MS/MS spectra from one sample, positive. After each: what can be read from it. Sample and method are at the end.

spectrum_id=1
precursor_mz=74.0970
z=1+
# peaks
<peak mz="44.050" i="28"/> <C2H6N+ (loss of C2H6)>
<peak mz="45.058" i="3"/>
<peak mz="46.066" i="100"/> <C2H8N+ (loss of C2H4)>
<peak mz="74.096" i="25"/> <precursor>
END
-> The ion is C4H12N+. Possibly formed in the source.

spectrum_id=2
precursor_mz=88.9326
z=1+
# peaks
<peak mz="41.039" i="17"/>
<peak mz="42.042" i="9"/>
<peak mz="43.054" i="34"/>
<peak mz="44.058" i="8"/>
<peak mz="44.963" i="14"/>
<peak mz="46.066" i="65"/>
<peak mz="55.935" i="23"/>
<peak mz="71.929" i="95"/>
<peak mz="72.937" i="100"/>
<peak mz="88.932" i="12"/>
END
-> Likely iron adduct ion: FeHO2+.

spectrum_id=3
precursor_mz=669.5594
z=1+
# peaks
<peak mz="97.102" i="1"/>
<peak mz="165.163" i="1"/>
<peak mz="229.196" i="1"/>
<peak mz="243.207" i="1"/>
<peak mz="247.241" i="1"/>
<peak mz="301.213" i="16"/> <C18H30NaO2+>
<peak mz="369.345" i="1"/>
<peak mz="523.855" i="1"/>
<peak mz="573.812" i="1"/>
<peak mz="669.557" i="100"/> <precursor>
END
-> Tentatively the lipid CE 18:3 (C45H74O2, [M+Na]+). A better scan would help confirm this.

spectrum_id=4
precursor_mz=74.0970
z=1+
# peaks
<peak mz="44.050" i="23"/> <C2H6N+ (loss of C2H6)>
<peak mz="45.057" i="6"/>
<peak mz="46.066" i="100"/> <C2H8N+ (loss of C2H4)>
<peak mz="74.096" i="17"/> <precursor>
END
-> The ion is C4H12N+. Possibly formed in the source.

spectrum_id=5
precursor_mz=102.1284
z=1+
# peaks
<peak mz="41.039" i="8"/> <C3H5+ (loss of C3H11N)>
<peak mz="44.050" i="21"/> <C2H6N+ (loss of C4H10)>
<peak mz="46.066" i="36"/> <C2H8N+ (loss of C4H8)>
<peak mz="57.069" i="9"/> <C4H9+ (loss of C2H7N)>
<peak mz="58.066" i="100"/> <C3H8N+ (loss of C3H8)>
<peak mz="72.081" i="13"/> <C4H10N+ (loss of C2H6)>
<peak mz="73.089" i="4"/>
<peak mz="73.936" i="8"/>
<peak mz="74.097" i="33"/> <C4H12N+ (loss of C2H4)>
<peak mz="102.127" i="27"/> <precursor>
END
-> [M+H]+ of C6H15N, probably Triethylamine, CCN(CC)CC. Class: Organonitrogen compounds.
Ranked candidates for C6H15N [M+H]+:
- Triethylamine, CCN(CC)CC, p=0.80
- none of these, p=0.20

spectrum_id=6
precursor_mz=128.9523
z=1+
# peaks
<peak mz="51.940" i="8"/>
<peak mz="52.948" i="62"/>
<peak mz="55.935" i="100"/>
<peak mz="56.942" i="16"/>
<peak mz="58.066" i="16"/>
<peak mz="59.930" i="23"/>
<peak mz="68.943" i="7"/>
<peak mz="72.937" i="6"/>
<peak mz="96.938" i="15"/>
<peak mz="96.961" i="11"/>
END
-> Reads as inorganic or metal-containing ion.

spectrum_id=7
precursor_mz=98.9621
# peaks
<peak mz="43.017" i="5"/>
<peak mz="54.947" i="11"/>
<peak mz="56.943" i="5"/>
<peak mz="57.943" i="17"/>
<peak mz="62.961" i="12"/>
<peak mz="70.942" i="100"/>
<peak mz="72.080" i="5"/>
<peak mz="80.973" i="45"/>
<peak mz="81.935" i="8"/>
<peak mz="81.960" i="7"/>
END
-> Reads as inorganic or metal-containing ion.

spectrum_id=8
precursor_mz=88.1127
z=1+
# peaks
<peak mz="41.039" i="38"/> <C3H5+ (loss of C2H9N)>
<peak mz="43.055" i="75"/> <C3H7+ (loss of C2H7N)>
<peak mz="44.050" i="18"/> <C2H6N+ (loss of C3H8)>
<peak mz="46.065" i="100"/> <C2H8N+ (loss of C3H6)>
<peak mz="55.935" i="7"/>
<peak mz="55.957" i="5"/>
<peak mz="59.930" i="6"/>
<peak mz="60.080" i="9"/> <C3H10N+ (loss of C2H4)>
<peak mz="71.930" i="5"/>
<peak mz="88.113" i="12"/> <precursor>
END
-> Ion C5H14N+, likely [M+H]+ of C5H13N; structure open. Class: Organonitrogen compounds.
Ranked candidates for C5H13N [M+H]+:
- N-ethylpropan-1-amine, CCCNCC, p=0.16
- N,N-dimethylpropan-1-amine, CCCN(C)C, p=0.08
- N-ethylpropan-2-amine, CCNC(C)C, p=0.04
- methanidyl-methyl-propan-2-ylazanium, [CH2-][NH+](C)C(C)C, p=0.03
- none of these, p=0.69

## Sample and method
Organism: Homo sapiens
MS platform: 6545 Q-TOF LC/MS
This injection: dose: 30 uL injection
Data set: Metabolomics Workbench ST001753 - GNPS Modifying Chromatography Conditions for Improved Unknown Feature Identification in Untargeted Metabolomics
Keywords: GNPS
